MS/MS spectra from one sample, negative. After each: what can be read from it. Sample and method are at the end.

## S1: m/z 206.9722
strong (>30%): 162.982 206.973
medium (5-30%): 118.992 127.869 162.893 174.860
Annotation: Likely inorganic or metal-containing ion. Elutes at 378 s. Energy setting: 25.

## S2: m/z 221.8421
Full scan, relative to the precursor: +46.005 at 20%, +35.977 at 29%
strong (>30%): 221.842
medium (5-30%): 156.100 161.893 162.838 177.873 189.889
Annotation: Likely inorganic or metal-containing ion. Elutes at 378 s. Energy setting: 25.

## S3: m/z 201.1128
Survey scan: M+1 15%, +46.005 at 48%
strong (>30%): 139.112 [C9H15O- loss of CH2O3] 201.113 [C10H17O4- (precursor)]
medium (5-30%): 75.007 119.911 143.106 152.865 156.895 157.086 157.122 [C9H17O2- loss of CO2] 168.800 183.102 [C10H15O3- loss of H2O]
Annotation: Ion C10H17O4-, likely [M-H]- of C10H18O4; structure open. This scan alone may not settle the call. Elutes at 378 s. Energy setting: 25.
Ranked candidates for C10H18O4 [M-H]-: Sebacic acid, O=C(O)CCCCCCCCC(=O)O (30%); other (70%)

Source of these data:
Acquired on: Thermo Q Exactive Orbitrap
Sample: run type: pooled QC; method: negative ion mode; sample source: Renal cancer cells (RCC4) Factor Value[Ion; chromatography: Reversed phase; ACQUITY UPLC CSH C18 (150 x 2.1mm,1.7um)
Data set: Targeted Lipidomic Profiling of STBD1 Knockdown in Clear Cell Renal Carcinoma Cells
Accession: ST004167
